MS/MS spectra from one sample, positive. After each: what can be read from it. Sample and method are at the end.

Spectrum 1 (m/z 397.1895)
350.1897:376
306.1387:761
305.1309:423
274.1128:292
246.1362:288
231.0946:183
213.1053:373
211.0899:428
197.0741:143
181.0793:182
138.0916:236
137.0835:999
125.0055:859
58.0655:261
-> Low-mass fragments fit 138.0916 C8H12NO+, 58.0655 C3H8N+. Ranked ion formulas (unconfirmed): C18H29N4O4S+ (score 0.11, explains 100%). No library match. RT 3.2 min.

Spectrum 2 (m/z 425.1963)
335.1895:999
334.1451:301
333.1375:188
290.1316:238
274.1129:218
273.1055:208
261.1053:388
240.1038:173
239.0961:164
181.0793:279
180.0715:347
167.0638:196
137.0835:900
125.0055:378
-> No confident formula. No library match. RT 2.8 min.

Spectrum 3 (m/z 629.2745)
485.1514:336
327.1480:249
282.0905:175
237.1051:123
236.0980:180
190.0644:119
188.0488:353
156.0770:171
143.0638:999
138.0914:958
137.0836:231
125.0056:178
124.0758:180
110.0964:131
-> Low-mass fragments fit 138.0914 C8H12NO+, 124.0758 C7H10NO+, 110.0964 C7H12N+. No confident formula. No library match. RT 3.3 min.

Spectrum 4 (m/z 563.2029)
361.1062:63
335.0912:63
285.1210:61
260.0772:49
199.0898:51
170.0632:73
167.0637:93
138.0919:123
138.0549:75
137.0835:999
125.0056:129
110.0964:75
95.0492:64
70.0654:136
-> Low-mass fragments fit 138.0919 C8H12NO+, 138.0549 C7H8NO2+, 110.0964 C7H12N+, 95.0492 C6H7O+, 70.0654 C4H8N+. No confident formula. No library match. RT 2.2 min.

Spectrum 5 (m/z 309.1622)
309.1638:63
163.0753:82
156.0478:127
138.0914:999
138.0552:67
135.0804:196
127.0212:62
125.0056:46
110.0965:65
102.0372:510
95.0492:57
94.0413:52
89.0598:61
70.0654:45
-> Low-mass fragments fit 138.0914 C8H12NO+, 138.0552 C7H8NO2+, 135.0804 C9H11O+, 110.0965 C7H12N+, 95.0492 C6H7O+, 89.0598 C4H9O2+. Ranked ion formulas (unconfirmed): C16H25N2O2S+ (score 0.29, explains 92%). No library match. RT 3.2 min.

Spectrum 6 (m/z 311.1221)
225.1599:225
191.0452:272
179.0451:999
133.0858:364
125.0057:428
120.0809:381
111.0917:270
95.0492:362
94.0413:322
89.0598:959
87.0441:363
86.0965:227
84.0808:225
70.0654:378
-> Best ion formula, uncertain: C14H19N2O6+. This scan alone may not settle the call. RT 2.7 min.
Annotated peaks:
70.0654 = C4H8N+
84.0808 = C5H10N+
86.0965 = C5H12N+
87.0441 = C4H7O2+
89.0598 = C4H9O2+
94.0413 = C6H6O+•
95.0492 = C6H7O+
111.0917 = C6H11N2+
120.0809 = C8H10N+
179.0451 = C8H7N2O3+
191.0452 = C9H7N2O3+

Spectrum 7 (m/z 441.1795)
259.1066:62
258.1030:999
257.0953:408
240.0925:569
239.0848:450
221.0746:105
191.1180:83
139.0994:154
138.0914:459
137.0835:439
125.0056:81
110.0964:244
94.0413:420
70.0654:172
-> Low-mass fragments fit 138.0914 C8H12NO+, 110.0964 C7H12N+, 70.0654 C4H8N+. Often a marker: 70.0654 (proline immonium); isomers are possible. Ranked ion formulas (unconfirmed): C27H25N2O4+ (score 0.14, explains 91%); C19H29N4O6S+ (score 0.12, explains 100%). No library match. RT 2.4 min.

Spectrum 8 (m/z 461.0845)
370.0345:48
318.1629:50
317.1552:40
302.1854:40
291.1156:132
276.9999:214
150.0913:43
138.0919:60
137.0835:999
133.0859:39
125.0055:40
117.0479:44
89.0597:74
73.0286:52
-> Low-mass fragments fit 138.0919 C8H12NO+, 89.0597 C4H9O2+, 73.0286 C3H5O2+. No confident formula. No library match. RT 2.9 min.

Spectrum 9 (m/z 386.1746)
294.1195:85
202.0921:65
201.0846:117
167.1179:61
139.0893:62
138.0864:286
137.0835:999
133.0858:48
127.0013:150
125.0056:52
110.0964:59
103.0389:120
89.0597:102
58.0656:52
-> Low-mass fragments fit 167.1179 C9H15N2O+, 110.0964 C7H12N+, 103.0389 C4H7O3+, 89.0597 C4H9O2+, 58.0656 C3H8N+. No confident formula. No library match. RT 2.3 min.

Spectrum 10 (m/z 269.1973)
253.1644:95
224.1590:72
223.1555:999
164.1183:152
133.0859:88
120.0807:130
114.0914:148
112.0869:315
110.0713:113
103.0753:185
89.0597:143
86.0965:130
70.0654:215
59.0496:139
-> Mass differences fit C2H6O to 223.1555. Low-mass fragments fit 164.1183 C9H14N3+, 120.0807 C8H10N+, 114.0914 C6H12NO+, 112.0869 C5H10N3+, 110.0713 C5H8N3+, 86.0965 C5H12N+, 70.0654 C4H8N+, 59.0496 C3H7O+. Often a marker: 70.0654 (proline immonium); isomers are possible. Ranked ion formulas (unconfirmed): C13H25N4O2+ (score 0.21, explains 82%). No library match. RT 2.0 min.

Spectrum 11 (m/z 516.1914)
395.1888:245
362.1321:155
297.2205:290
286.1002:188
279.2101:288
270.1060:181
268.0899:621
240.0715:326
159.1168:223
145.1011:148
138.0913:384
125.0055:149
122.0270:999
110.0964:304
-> Low-mass fragments fit 159.1168 C12H15+, 145.1011 C11H13+, 138.0913 C8H12NO+, 110.0964 C7H12N+. No confident formula. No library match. RT 3.4 min.

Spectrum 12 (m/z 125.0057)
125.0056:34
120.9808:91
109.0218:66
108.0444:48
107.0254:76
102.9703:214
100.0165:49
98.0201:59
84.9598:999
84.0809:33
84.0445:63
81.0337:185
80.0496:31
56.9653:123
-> No confident formula. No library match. RT 2.3 min.

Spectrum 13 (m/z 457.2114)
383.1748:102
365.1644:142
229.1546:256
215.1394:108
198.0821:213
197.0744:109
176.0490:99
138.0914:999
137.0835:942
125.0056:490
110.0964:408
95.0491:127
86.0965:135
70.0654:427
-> Low-mass fragments fit 138.0914 C8H12NO+, 110.0964 C7H12N+, 95.0491 C6H7O+, 86.0965 C5H12N+, 70.0654 C4H8N+. Often a marker: 70.0654 (proline immonium); isomers are possible. Ranked ion formulas (unconfirmed): C20H33N4O6S+ (score 0.29, explains 100%). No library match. RT 2.5 min.

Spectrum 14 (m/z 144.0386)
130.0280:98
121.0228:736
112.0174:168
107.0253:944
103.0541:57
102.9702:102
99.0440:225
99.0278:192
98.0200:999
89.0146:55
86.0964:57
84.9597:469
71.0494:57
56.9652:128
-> No confident formula. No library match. RT 2.2 min.

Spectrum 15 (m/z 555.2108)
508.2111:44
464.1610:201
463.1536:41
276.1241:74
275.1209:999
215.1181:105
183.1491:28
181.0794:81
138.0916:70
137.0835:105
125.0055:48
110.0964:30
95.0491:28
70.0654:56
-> Low-mass fragments fit 138.0916 C8H12NO+, 70.0654 C4H8N+. No confident formula. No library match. RT 3.1 min.

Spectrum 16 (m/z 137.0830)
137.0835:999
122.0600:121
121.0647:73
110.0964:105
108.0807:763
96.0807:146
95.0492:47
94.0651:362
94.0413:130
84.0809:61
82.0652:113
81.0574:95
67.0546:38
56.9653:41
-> Low-mass fragments fit 122.0600 C7H8NO+, 121.0647 C8H9O+, 108.0807 C7H10N+, 96.0807 C6H10N+, 95.0492 C6H7O+, 94.0651 C6H8N+, 84.0809 C5H10N+, 82.0652 C5H8N+. No confident formula. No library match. RT 2.3 min.

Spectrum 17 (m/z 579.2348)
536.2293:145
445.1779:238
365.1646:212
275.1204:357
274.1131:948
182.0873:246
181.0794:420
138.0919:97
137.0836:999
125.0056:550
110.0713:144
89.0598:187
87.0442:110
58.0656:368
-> Mass differences fit HNCO to 536.2293. Low-mass fragments fit 138.0919 C8H12NO+, 110.0713 C5H8N3+, 89.0598 C4H9O2+, 87.0442 C4H7O2+, 58.0656 C3H8N+. Often a marker: 89.0598 (polyethylene glycol unit); isomers are possible. No confident formula. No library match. RT 3.1 min.

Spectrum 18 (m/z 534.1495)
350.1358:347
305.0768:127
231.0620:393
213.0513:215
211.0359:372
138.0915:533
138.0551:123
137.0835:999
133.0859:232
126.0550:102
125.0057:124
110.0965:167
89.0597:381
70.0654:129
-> Low-mass fragments fit 138.0915 C8H12NO+, 138.0551 C7H8NO2+, 126.0550 C6H8NO2+, 110.0965 C7H12N+, 89.0597 C4H9O2+, 70.0654 C4H8N+. Often a marker: 89.0597 (polyethylene glycol unit); isomers are possible. No confident formula. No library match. RT 2.3 min.

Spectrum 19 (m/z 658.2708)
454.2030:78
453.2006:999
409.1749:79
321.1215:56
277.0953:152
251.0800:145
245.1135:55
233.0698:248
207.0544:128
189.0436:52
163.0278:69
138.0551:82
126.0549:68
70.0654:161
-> Low-mass fragments fit 138.0551 C7H8NO2+, 126.0549 C6H8NO2+, 70.0654 C4H8N+. Often a marker: 70.0654 (proline immonium); isomers are possible. No confident formula. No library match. RT 2.6 min.

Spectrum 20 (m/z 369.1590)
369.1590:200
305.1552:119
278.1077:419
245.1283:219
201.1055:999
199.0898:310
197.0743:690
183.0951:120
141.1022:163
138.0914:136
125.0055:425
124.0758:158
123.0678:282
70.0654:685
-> Low-mass fragments fit 141.1022 C7H13N2O+, 138.0914 C8H12NO+, 124.0758 C7H10NO+, 70.0654 C4H8N+. Often a marker: 70.0654 (proline immonium); isomers are possible. Ranked ion formulas (unconfirmed): C16H25N4O4S+ (score 0.15, explains 100%). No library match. RT 2.2 min.

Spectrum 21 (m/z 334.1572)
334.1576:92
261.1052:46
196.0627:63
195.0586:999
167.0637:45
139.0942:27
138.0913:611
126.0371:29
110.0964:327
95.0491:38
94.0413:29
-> Low-mass fragments fit 138.0913 C8H12NO+, 110.0964 C7H12N+. Ranked ion formulas (unconfirmed): C17H24N3O2S+ (score 0.22, explains 89%). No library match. RT 2.8 min.

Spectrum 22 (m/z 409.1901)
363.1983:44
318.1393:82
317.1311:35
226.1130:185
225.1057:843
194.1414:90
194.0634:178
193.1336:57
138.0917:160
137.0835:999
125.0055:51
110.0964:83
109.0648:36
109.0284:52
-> Best ion formula, uncertain: C19H29N4O4S+. RT 2.9 min.
Annotated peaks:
109.0284 = C6H5O2+
110.0964 = C7H12N+
125.0055 = C6H5OS+
137.0835 = C8H11NO+•
138.0917 = C8H12NO+
193.1336 = C11H17N2O+
194.0634 = C10H12NOS+
225.1057 = C11H17N2OS+
226.1130 = C11H18N2OS+•

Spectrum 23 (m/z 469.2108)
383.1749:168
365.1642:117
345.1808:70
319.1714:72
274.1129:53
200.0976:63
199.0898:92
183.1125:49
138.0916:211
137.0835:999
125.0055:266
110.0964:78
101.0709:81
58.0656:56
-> Low-mass fragments fit 138.0916 C8H12NO+, 110.0964 C7H12N+, 101.0709 C4H9N2O+, 58.0656 C3H8N+. Ranked ion formulas (unconfirmed): C21H33N4O6S+ (score 0.08, explains 100%). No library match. RT 2.9 min.

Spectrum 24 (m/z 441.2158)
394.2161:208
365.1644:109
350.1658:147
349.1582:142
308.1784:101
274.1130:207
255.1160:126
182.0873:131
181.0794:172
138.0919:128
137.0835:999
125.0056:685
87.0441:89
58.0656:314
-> Low-mass fragments fit 138.0919 C8H12NO+, 87.0441 C4H7O2+, 58.0656 C3H8N+. Ranked ion formulas (unconfirmed): C20H33N4O5S+ (score 0.13, explains 97%). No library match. RT 3.2 min.

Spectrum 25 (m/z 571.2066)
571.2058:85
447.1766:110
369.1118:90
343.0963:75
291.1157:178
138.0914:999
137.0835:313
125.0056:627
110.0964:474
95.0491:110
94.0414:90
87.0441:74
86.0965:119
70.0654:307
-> Low-mass fragments fit 138.0914 C8H12NO+, 110.0964 C7H12N+, 95.0491 C6H7O+, 87.0441 C4H7O2+, 86.0965 C5H12N+, 70.0654 C4H8N+. Often a marker: 70.0654 (proline immonium); isomers are possible. Ranked ion formulas (unconfirmed): C24H35N4O10S+ (score 0.16, explains 100%). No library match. RT 2.5 min.

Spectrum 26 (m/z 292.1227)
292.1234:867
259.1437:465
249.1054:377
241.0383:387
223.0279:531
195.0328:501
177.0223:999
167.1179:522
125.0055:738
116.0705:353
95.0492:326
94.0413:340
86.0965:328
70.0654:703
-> Low-mass fragments fit 116.0705 C5H10NO2+, 95.0492 C6H7O+, 86.0965 C5H12N+, 70.0654 C4H8N+. Often a marker: 86.0965 (leucine or isoleucine immonium), 70.0654 (proline immonium); isomers are possible. No confident formula. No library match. RT 2.3 min.

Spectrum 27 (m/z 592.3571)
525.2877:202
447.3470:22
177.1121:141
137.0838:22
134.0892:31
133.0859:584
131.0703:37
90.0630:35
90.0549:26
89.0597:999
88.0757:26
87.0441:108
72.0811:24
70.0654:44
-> C25H54NO14+; most likely C25H50O14 as [M+NH4]+. No structure assigned. RT 2.9 min.
Chance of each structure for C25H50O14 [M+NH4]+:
O=C(O)CCOCCOCCOCCOCCOCCOCCOCCOCCOCCOCCOCCO (0.13)
O=COCCOCCOCCOCCOCCOCCOCCOCCOCCOCCOCCOCCO (in silico) (0.12)
COC(=O)COCCOCCOCCOCCOCCOCCOCCOCCOCCOCCOCCO (0.09)
none of these (0.66)
Annotated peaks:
87.0441 = C4H7O2+
89.0597 = C4H9O2+
177.1121 = C8H17O4+

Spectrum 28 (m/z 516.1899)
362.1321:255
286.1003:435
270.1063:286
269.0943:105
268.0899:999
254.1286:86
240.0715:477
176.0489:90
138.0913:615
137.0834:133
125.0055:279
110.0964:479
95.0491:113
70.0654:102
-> Low-mass fragments fit 138.0913 C8H12NO+, 110.0964 C7H12N+, 95.0491 C6H7O+, 70.0654 C4H8N+. No confident formula. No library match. RT 2.8 min.

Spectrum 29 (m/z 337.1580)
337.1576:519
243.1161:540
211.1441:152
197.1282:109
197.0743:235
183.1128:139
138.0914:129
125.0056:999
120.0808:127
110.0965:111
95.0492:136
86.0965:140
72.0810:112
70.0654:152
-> C17H25N2O3S+; most likely C17H24N2O3S as [M+H]+. No structure assigned. RT 2.5 min.
Annotated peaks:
70.0654 = C4H8N+
72.0810 = C4H10N+
86.0965 = C5H12N+
95.0492 = C6H7O+
110.0965 = C7H12N+
120.0808 = C8H10N+
125.0056 = C6H5OS+
138.0914 = C8H12NO+
183.1128 = C9H15N2O2+
197.0743 = C9H13N2OS+
197.1282 = C10H17N2O2+
211.1441 = C11H19N2O2+
243.1161 = C11H19N2O2S+
337.1576 = C17H25N2O3S+ precursor

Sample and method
Sample origin: Homo sapiens
Mass spectrometer: Q Exactive
Study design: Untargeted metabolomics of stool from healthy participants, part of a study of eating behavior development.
Material: stool
Method: C18 RP-UHPLC, Q Exactive, positive mode
Extract: ethanol-water (9:1)
Clinical group: healthy
Study: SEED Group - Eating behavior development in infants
Tags: Metabolomics
MassIVE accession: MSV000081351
